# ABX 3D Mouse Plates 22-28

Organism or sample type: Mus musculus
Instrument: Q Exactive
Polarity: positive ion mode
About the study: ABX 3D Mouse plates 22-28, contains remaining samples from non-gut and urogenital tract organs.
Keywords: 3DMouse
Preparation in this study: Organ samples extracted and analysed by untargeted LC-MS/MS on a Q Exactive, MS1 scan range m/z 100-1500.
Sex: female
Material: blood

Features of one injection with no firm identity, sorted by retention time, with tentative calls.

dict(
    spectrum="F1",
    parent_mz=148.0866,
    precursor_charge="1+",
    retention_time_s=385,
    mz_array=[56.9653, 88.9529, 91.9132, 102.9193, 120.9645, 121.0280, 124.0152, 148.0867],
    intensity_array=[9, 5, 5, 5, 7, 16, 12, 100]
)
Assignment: Best ion formula, uncertain: C8H10N3+. This scan alone may not settle the call.

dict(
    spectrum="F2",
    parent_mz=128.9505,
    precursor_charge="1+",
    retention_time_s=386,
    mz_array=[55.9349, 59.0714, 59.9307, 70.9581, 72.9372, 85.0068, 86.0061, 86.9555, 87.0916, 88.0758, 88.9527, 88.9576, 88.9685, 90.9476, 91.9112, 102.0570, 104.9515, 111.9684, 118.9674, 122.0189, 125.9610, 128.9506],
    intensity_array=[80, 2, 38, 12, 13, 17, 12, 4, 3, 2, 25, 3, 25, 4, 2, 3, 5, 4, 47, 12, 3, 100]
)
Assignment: Likely inorganic or metal-containing ion.

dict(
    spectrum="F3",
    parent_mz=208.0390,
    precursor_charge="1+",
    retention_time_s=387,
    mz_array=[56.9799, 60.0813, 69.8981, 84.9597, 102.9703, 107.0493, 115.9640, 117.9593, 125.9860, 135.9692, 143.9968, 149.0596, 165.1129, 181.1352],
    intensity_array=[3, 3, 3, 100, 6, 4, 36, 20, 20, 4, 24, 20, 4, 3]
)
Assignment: Reads as calcium adduct ion (CaC7H10N3O2+).

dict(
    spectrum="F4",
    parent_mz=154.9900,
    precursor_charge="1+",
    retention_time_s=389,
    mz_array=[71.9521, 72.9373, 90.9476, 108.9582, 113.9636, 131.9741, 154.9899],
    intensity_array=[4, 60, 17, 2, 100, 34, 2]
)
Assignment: Likely inorganic or metal-containing ion.

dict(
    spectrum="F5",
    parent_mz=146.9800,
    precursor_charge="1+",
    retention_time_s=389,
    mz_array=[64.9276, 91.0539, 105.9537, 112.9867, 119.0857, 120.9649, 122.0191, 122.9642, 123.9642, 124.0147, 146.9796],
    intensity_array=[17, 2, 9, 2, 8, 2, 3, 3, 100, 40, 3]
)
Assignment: Likely inorganic or metal-containing ion. This scan alone may not settle the call.

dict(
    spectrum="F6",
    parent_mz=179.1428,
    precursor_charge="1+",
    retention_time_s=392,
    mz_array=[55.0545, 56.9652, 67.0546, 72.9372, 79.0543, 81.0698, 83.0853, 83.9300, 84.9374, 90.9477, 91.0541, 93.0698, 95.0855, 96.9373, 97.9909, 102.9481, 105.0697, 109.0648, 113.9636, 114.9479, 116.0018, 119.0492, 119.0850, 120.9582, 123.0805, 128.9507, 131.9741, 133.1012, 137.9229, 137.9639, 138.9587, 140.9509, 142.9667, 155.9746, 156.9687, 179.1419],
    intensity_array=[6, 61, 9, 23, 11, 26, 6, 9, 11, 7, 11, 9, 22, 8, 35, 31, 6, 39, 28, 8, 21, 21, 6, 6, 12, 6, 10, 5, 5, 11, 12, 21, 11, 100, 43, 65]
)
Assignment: Ion C12H19O+, likely [M+H]+ of C12H18O; structure open. Some main peaks are unassigned, so the spectrum may be mixed.

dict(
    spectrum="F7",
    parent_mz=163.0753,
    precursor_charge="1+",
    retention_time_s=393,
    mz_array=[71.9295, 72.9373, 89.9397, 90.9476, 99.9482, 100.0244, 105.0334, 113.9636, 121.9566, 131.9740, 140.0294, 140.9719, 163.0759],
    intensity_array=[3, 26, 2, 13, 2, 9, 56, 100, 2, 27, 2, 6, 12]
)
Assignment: Ion formula C10H11O2+; adduct and structure open. Some main peaks are unassigned, so the spectrum may be mixed.

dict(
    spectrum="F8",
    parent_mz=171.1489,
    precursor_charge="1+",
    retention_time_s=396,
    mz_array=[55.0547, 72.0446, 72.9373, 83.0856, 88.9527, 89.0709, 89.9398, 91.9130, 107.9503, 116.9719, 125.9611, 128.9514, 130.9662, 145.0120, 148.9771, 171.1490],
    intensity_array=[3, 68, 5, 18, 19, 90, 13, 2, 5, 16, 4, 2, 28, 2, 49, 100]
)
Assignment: Tentatively 3-Cyclohexyl-1,1-dimethylurea, CN(C)C(=O)NC1CCCCC1 (C9H18N2O, [M+H]+).
Peak formulas, by exact mass: m/z 72.0446 C3H6NO+ loss of C6H13N; m/z 83.0856 C6H11+ loss of C3H8N2O; m/z 89.0709 C3H9N2O+ loss of C6H10; m/z 171.1490 C9H19N2O+ precursor
Ranked candidates for C9H18N2O [M+H]+: 58% 3-Cyclohexyl-1,1-dimethylurea, CN(C)C(=O)NC1CCCCC1; 42% other

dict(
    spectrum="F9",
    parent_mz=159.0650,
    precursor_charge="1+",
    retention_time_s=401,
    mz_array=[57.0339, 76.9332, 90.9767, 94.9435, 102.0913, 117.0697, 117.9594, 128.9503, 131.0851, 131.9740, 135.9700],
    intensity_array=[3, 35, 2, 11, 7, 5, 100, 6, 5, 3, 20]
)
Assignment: Best ion formula, uncertain: C7H11O4+. This scan alone may not settle the call. Some main peaks are unassigned, so the spectrum may be mixed.

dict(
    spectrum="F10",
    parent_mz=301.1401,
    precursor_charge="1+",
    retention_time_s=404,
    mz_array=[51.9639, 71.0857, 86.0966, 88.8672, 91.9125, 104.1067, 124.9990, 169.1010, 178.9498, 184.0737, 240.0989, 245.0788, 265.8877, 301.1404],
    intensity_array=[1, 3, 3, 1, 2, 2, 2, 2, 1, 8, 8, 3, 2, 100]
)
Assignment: Neutral losses: C4H8 to 245.0788. Fragments with one fitting formula: 104.1067 C5H14NO+, 86.0966 C5H12N+, 71.0857 C5H11+. Possible markers: 104.1067 (choline).

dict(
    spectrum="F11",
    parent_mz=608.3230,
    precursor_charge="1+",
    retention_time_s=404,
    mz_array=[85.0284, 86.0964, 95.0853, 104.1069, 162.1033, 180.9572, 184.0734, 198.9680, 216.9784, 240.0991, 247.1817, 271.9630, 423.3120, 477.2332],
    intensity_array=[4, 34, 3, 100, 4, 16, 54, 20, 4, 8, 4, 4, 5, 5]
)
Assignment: Fragments with one fitting formula: 104.1069 C5H14NO+, 86.0964 C5H12N+. Possible markers: 104.1069 (choline).

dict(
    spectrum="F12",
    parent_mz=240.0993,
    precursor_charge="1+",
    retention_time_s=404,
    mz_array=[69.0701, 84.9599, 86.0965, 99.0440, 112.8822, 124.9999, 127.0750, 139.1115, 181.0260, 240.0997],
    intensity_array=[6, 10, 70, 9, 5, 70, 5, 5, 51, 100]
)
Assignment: [M]+ of C8H19NO5P; a weak lead is C[N+](C)(C)CCOP(=O)(O)OCCC=O or something close to it. Class: Organic phosphoric acids and derivatives.
Peak formulas, by exact mass: m/z 69.0701 C5H9+; m/z 86.0965 C5H12N+; m/z 99.0440 C5H7O2+; m/z 124.9999 C2H6O4P+; m/z 127.0750 C7H11O2+; m/z 181.0260 C5H10O5P+ loss of C3H9N; m/z 240.0997 C8H19NO5P+ precursor
Ranked candidates: 30% Glycero-3-phosphocholine, C[N+](C)(C)CCOP(=O)([O-])OCC(O)CO as [M+H-H2O]+; 21% C[N+](C)(C)CCOP(=O)(O)OCCC=O as [M]+; 6% C[N+](C)(C)CCOP(=O)([O-])OCC1CO1 as [M+H]+; 6% 2-oxopropyl 2-(trimethylazaniumyl)ethyl phosphate, CC(=O)COP(=O)([O-])OCC[N+](C)(C)C as [M]+; 37% other

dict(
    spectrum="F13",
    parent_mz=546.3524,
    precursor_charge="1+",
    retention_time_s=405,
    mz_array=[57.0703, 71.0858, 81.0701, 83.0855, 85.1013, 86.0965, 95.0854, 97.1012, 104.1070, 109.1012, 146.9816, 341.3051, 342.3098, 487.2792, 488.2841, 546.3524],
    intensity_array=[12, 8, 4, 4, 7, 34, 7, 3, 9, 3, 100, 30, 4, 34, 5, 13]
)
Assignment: Ion C26H54NNaO7P+, likely [M+Na]+ of C26H54NO7P; structure open.
Peak formulas, by exact mass: m/z 57.0703 C4H9+; m/z 71.0858 C5H11+; m/z 85.1013 C6H13+; m/z 86.0965 C5H12N+; m/z 95.0854 C7H11+; m/z 104.1070 C5H14NO+; m/z 146.9816 C2H5NaO4P+; m/z 341.3051 C21H41O3+; m/z 487.2792 C23H45NaO7P+ loss of C3H9N; m/z 546.3524 C26H54NNaO7P+ precursor

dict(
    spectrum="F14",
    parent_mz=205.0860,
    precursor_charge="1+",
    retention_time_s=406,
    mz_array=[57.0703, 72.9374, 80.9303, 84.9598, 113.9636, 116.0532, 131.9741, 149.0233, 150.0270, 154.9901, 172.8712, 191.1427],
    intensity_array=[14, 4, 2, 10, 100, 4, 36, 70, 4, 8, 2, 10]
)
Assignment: Ion formula C12H13O3+; adduct and structure open. Some main peaks are unassigned, so the spectrum may be mixed.

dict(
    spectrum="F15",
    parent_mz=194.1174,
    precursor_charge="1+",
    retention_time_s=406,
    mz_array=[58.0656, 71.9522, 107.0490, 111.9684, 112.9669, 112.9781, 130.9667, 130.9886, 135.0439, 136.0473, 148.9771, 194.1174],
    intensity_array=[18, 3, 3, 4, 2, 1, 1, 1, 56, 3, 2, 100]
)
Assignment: Tentatively (4-carboxyphenyl)methyl-trimethylazanium, C[N+](C)(C)Cc1ccc(C(=O)O)cc1 (C11H16NO2, [M]+).
Peak formulas, by exact mass: m/z 58.0656 C3H8N+; m/z 107.0490 C7H7O+ loss of C4H9NO; m/z 135.0439 C8H7O2+ loss of C3H9N; m/z 194.1174 C11H16NO2+ precursor
Ranked candidates for C11H16NO2 [M]+: 57% (4-carboxyphenyl)methyl-trimethylazanium, C[N+](C)(C)Cc1ccc(C(=O)O)cc1; 6% (3-carboxyphenyl)methyl-trimethylazanium, C[N+](C)(C)Cc1cccc(C(=O)O)c1; 37% other

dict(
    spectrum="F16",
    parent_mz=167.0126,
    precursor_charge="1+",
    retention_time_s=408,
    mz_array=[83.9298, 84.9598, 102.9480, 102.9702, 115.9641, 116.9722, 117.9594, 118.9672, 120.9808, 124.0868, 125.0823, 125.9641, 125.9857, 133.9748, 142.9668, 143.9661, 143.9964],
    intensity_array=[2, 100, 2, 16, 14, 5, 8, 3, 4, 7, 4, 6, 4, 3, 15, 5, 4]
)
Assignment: Likely inorganic or metal-containing ion.
